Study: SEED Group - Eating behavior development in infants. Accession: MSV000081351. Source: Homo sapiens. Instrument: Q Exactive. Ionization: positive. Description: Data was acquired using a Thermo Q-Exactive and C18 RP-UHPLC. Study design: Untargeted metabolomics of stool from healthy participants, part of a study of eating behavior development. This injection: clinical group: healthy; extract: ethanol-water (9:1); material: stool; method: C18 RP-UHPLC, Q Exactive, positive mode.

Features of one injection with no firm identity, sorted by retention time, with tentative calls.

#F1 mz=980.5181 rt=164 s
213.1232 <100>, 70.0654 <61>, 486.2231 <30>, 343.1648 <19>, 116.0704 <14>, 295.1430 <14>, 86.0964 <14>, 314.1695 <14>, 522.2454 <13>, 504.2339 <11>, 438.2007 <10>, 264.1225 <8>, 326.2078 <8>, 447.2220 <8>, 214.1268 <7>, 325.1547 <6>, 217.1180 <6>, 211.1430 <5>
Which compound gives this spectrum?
Low-mass fragments fit 116.0704 C5H10NO2+, 86.0964 C5H12N+, 70.0654 C4H8N+. Often a marker: 70.0654 (proline immonium); isomers are possible. Formula: undetermined. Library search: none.

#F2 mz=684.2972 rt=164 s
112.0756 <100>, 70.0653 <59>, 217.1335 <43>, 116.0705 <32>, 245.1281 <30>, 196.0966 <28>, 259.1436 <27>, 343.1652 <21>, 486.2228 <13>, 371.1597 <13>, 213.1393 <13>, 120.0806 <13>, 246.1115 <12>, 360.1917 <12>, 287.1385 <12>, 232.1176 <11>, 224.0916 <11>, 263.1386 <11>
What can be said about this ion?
Losses from the precursor: C12H20O10 to 360.1917. Low-mass fragments fit 120.0806 C8H10N+, 116.0705 C5H10NO2+, 112.0756 C6H10NO+, 70.0653 C4H8N+. Often a marker: 70.0653 (proline immonium); isomers are possible. Candidate ion formulas, none certain: C31H46N3O14+ (score 0.25, explains 100%). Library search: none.

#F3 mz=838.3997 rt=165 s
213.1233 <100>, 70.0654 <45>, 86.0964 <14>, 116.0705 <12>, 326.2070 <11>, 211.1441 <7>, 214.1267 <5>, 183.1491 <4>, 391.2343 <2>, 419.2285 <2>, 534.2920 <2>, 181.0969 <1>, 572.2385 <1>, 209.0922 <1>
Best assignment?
Low-mass fragments fit 116.0705 C5H10NO2+, 86.0964 C5H12N+, 70.0654 C4H8N+. Often a marker: 70.0654 (proline immonium); isomers are possible. Formula: undetermined. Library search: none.

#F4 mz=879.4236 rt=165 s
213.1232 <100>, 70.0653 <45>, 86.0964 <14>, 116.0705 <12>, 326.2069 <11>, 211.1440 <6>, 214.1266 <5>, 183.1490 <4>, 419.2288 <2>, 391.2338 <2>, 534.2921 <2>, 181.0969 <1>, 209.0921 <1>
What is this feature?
Low-mass fragments fit 116.0705 C5H10NO2+, 86.0964 C5H12N+, 70.0653 C4H8N+. Often a marker: 70.0653 (proline immonium); isomers are possible. Formula: undetermined. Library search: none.

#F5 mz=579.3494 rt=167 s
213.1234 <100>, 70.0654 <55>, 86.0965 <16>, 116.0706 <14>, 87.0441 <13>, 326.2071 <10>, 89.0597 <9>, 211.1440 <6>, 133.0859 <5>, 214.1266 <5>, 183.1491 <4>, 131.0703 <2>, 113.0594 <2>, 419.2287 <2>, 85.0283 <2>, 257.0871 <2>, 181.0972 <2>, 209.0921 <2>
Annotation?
Low-mass fragments fit 116.0706 C5H10NO2+, 89.0597 C4H9O2+, 87.0441 C4H7O2+, 86.0965 C5H12N+, 70.0654 C4H8N+. Often a marker: 86.0965 (leucine or isoleucine immonium), 70.0654 (proline immonium); isomers are possible. Formula: undetermined. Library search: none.

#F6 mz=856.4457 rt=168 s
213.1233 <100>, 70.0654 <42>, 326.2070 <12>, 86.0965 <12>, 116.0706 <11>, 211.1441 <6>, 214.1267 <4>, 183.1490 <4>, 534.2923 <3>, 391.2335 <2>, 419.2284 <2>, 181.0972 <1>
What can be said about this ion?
Low-mass fragments fit 116.0706 C5H10NO2+, 86.0965 C5H12N+, 70.0654 C4H8N+. Often a marker: 70.0654 (proline immonium); isomers are possible. Formula: undetermined. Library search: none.

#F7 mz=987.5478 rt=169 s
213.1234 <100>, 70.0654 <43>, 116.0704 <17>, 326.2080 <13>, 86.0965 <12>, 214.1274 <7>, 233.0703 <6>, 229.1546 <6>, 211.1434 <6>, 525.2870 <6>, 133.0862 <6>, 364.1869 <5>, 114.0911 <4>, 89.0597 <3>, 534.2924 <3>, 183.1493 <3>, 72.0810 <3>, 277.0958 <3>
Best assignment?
Low-mass fragments fit 116.0704 C5H10NO2+, 86.0965 C5H12N+, 70.0654 C4H8N+. Often a marker: 70.0654 (proline immonium); isomers are possible. Formula: undetermined. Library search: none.

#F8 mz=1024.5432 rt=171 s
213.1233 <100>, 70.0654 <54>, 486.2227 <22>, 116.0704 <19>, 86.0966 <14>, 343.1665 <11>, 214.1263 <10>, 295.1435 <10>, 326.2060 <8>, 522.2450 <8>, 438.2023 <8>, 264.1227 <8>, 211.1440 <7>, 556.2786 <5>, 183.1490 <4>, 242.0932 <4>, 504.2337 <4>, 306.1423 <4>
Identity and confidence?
Low-mass fragments fit 116.0704 C5H10NO2+, 86.0966 C5H12N+, 70.0654 C4H8N+. Often a marker: 70.0654 (proline immonium); isomers are possible. Formula: undetermined. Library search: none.

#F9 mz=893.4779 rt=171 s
213.1234 <100> [C10H17N2O3+], 70.0654 <63> [C4H8N+], 245.1283 <22> [C14H17N2O2+], 217.1336 <20> [C13H17N2O+], 116.0706 <14> [C5H10NO2+], 360.1918 <14>, 120.0807 <9> [C8H10N+], 326.2070 <9> [C16H28N3O4+], 86.0965 <8> [C5H12N+], 214.1270 <4>, 211.1461 <4>, 183.1492 <3>, 534.2924 <2>, 391.2383 <1>, 246.1310 <1>, 81.0335 <1>, 419.2298 <1>, 71.0686 <1>
Annotation?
Best ion formula, uncertain: C45H65N8O11+. Confidence 0.51.

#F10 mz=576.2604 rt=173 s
558.2496 <100> [C34H32N5O3+ (H2O lost)], 213.1233 <89> [C10H17N2O3+], 89.0597 <88>, 70.0654 <84> [C4H8N+], 103.0389 <58> [C4H7O3+], 86.0965 <45> [C5H12N+], 133.0858 <42>, 87.0440 <41> [C4H7O2+], 576.2531 <32>, 463.1768 <29> [C28H23N4O3+], 116.0706 <28> [C5H10NO2+], 366.1245 <27> [C23H16N3O2+], 102.0549 <26> [C4H8NO2+], 376.1084 <25> [C24H14N3O2+], 348.1125 <24> [C23H14N3O+], 295.1269 <23> [C12H17N5O4+•], 235.1190 <15> [C11H15N4O2+], 144.0653 <15> [C6H10NO3+]
What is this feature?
Best ion formula, uncertain: C34H34N5O4+. Confidence 0.59.

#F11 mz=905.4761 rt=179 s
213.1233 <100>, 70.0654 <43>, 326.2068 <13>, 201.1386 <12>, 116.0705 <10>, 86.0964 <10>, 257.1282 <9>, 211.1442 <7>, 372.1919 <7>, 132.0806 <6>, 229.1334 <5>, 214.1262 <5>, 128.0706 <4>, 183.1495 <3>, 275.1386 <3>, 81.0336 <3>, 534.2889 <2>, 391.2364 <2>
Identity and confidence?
Low-mass fragments fit 132.0806 C9H10N+, 116.0705 C5H10NO2+, 86.0964 C5H12N+, 70.0654 C4H8N+. Often a marker: 70.0654 (proline immonium); isomers are possible. Formula: undetermined. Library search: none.

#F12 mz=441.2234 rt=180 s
128.1069 <100> [C7H14NO+], 116.0706 <41> [C5H10NO2+], 86.0965 <39> [C5H12N+], 321.1806 <32> [C17H25N2O4+], 72.0810 <25> [C4H10N+], 70.0654 <18> [C4H8N+], 89.0597 <13> [C4H9O2+], 166.0863 <13> [C9H12NO2+], 279.1698 <12> [C15H23N2O3+], 117.0741 <11>, 120.0807 <10> [C8H10N+], 357.1809 <9> [C20H25N2O4+ (CH8O4 lost)], 324.1691 <7>, 213.1237 <6> [C10H17N2O3+], 208.0967 <6> [C11H14NO3+], 162.0912 <6> [C10H12NO+], 85.0285 <6> [C4H5O2+], 81.0336 <5> [C5H5O+]
Best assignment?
Ion C21H33N2O8+, likely [M+H]+ of C21H32N2O8; structure open. Class: Carboxylic acids and derivatives. Confidence 0.86.
Ranked candidates for C21H32N2O8 [M+H]+: CC(C)CC(NC1OC(CO)C(O)C(O)C1O)C(=O)NC(Cc1ccccc1)C(=O)O (in silico): 0.11; other: 0.89

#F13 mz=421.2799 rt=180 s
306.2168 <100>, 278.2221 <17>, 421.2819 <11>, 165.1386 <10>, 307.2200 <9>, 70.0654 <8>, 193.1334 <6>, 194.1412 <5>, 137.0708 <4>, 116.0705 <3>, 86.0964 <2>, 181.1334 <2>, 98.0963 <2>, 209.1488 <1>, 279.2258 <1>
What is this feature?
Low-mass fragments fit 165.1386 C10H17N2+, 70.0654 C4H8N+. Candidate ion formulas, none certain: C22H37N4O4+ (score 0.32, explains 89%). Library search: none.

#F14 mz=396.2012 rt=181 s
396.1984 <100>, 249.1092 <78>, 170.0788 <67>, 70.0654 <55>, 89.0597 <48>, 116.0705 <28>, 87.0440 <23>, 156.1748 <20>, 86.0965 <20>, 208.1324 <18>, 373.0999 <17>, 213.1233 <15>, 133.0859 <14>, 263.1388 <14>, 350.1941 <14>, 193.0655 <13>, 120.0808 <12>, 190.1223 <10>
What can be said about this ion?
Low-mass fragments fit 156.1748 C10H22N+, 120.0808 C8H10N+, 116.0705 C5H10NO2+, 89.0597 C4H9O2+, 87.0440 C4H7O2+, 86.0965 C5H12N+, 70.0654 C4H8N+. Often a marker: 120.0808 (phenylalanine immonium), 89.0597 (polyethylene glycol unit), 86.0965 (leucine or isoleucine immonium); isomers are possible. Formula: undetermined. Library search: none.

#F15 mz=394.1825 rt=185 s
247.0937 <100> [C12H16NaO4+], 120.0807 <62> [C8H10N+], 235.1075 <60>, 86.0964 <43> [C5H12N+], 394.1831 <40> [C18H29NNaO7+ (precursor)], 70.0653 <27> [C4H8N+], 89.0597 <19> [C4H9O2+], 200.1393 <18>, 175.0863 <15>, 217.0974 <10>, 133.0858 <9>, 116.0704 <9> [C5H10NO2+], 130.0652 <9> [C9H8N+], 263.1031 <8>, 87.0442 <7> [C4H7O2+], 132.1019 <7> [C6H14NO2+], 170.0785 <7> [C6H13NNaO3+], 183.1135 <7>
Annotation?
Best ion formula, uncertain: C18H29NNaO7+. Another ion of the same compound would help confirm this. Confidence 0.85.

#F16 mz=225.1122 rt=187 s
119.0855 <100> [C9H11+], 161.0960 <88> [C11H13O+ (CH2O2 + H2O lost)], 189.0908 <70> [C12H13O2+ (2 H2O lost)], 179.1065 <70> [C11H15O2+ (CH2O2 lost)], 143.0854 <55> [C11H11+ (CH6O4 lost)], 165.0910 <43> [C10H13O2+ (C2H4O2 lost)], 97.0647 <42> [C6H9O+], 207.1013 <37> [C12H15O3+ (H2O lost)], 121.0647 <31> [C8H9O+], 105.0698 <31> [C8H9+], 147.0803 <28> [C10H11O+ (C2H6O3 lost)], 91.0542 <27> [C7H7+], 133.1011 <24>, 137.0960 <22> [C9H13O+ (C3H4O3 lost)], 167.0702 <19> [C9H11O3+ (C3H6O lost)], 117.0697 <17> [C9H9+], 93.0698 <15> [C7H9+], 149.0597 <15> [C9H9O2+ (C3H8O2 lost)]
Annotation?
Ion formula C12H17O4+; adduct and structure open. A better scan would help confirm this. Confidence 0.96.

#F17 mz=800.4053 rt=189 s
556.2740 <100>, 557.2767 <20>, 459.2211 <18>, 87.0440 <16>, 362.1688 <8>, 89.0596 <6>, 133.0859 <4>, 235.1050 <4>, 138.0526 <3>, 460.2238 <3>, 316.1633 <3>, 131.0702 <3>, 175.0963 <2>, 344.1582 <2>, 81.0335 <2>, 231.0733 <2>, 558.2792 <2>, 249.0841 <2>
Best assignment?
Low-mass fragments fit 89.0596 C4H9O2+, 87.0440 C4H7O2+. Formula: undetermined. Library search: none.

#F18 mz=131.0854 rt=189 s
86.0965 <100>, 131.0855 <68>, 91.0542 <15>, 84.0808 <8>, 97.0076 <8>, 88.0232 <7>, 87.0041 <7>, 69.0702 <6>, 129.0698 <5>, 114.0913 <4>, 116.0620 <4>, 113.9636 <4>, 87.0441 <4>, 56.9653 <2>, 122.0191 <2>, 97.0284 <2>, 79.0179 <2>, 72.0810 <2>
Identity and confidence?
Low-mass fragments fit 91.0542 C7H7+. Formula: undetermined. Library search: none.

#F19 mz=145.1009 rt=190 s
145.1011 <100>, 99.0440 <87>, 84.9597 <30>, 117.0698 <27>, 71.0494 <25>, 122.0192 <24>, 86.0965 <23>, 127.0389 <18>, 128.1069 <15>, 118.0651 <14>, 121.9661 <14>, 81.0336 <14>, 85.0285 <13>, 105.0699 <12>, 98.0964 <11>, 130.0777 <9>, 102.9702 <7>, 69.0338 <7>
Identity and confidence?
Losses from the precursor: C2H4 to 117.0698. Low-mass fragments fit 117.0698 C9H9+, 105.0699 C8H9+. Formula: undetermined. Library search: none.

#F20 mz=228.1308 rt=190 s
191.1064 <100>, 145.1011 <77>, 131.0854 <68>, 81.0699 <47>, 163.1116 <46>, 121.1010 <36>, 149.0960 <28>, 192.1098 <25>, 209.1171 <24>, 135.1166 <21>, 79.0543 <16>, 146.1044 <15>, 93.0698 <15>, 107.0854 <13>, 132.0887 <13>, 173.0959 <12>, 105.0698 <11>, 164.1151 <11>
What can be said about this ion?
Ion formula C12H19O4+; adduct and structure open. The selected precursor is its M+1 isotope peak. Confidence 0.95.

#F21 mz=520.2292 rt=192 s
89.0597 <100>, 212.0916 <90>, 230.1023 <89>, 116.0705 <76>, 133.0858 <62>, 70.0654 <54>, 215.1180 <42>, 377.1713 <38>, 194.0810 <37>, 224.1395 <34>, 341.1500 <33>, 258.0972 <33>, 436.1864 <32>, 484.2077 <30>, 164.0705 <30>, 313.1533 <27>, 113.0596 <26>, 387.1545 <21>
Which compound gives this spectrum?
Losses from the precursor: 2 H2O to 484.2077. Low-mass fragments fit 116.0705 C5H10NO2+, 113.0596 C6H9O2+, 89.0597 C4H9O2+, 70.0654 C4H8N+. Often a marker: 89.0597 (polyethylene glycol unit), 70.0654 (proline immonium); isomers are possible. Candidate ion formulas, none certain: C25H34N3O9+ (score 0.30, explains 100%). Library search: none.

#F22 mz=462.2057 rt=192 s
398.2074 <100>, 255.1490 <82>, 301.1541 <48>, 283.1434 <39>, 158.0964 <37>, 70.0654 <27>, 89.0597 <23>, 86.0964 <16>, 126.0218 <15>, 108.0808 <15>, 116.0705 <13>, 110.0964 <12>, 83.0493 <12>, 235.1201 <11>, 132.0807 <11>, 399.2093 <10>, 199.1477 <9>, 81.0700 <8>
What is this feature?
Candidate ion formulas, none certain: C23H32N3O5S+ (score 0.68, explains 97%). The first would be C23H31N3O5S as [M+H]+. Under C23H32N3O5S+: assigned ions: 398.2074 C22H28N3O4+, 301.1541 C17H21N2O3+, 283.1434 C17H19N2O2+, 255.1490 C16H19N2O+, 199.1477 C15H19+, 158.0964 C11H12N+, 132.0807 C9H10N+, 126.0218 C2H8NO3S+, 116.0705 C5H10NO2+, 110.0964 C7H12N+, 108.0808 C7H10N+, 86.0964 C5H12N+, 83.0493 C5H7O+, 81.0700 C6H9+, 70.0654 C4H8N+. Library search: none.

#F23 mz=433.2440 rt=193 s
433.2435 <100> [C22H33N4O5+ (precursor)], 235.1189 <37> [C11H15N4O2+], 85.0284 <26> [C4H5O2+], 89.0597 <15>, 110.0712 <9> [C5H8N3+], 133.0858 <7>, 87.0440 <7> [C4H7O2+], 253.1432 <7> [C14H21O4+], 70.0654 <5> [C4H8N+], 144.1017 <5> [C7H14NO2+], 130.0862 <5> [C6H12NO2+], 60.0811 <5> [C3H10N+], 121.1011 <4> [C9H13+], 151.1116 <3> [C10H15O+], 101.0233 <3> [C4H5O3+], 81.0700 <3> [C6H9+], 162.1023 <3> [C9H12N3+], 109.1012 <3> [C8H13+]
What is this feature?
Best ion formula, uncertain: C22H33N4O5+. Confidence 0.80.

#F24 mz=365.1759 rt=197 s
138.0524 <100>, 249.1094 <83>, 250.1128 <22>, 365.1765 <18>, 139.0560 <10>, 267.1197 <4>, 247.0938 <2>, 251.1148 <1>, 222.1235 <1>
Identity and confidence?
Ion C17H27NNaO6+, likely [M+Na]+ of C17H27NO6; structure open. The selected precursor is its M+1 isotope peak. Confidence 0.75.

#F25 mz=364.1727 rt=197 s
138.0525 <100> [C5H9NNaO2+], 249.1095 <96> [C12H18NaO4+], 364.1730 <61> [C17H27NNaO6+ (precursor)], 250.1129 <5>, 267.1198 <4> [C12H20NaO5+ (C5H7NO lost)], 139.0563 <2>
Annotation?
Ion C17H27NNaO6+, likely [M+Na]+ of C17H27NO6; structure open. Class: Carboxylic acids and derivatives. Confidence 0.81.
Ranked candidates for C17H27NO6 [M+Na]+: CC(=O)C(CCC(=O)O)(CCC(=O)N1CCCC1C(=O)O)C(C)C (in silico): 0.17; other: 0.83
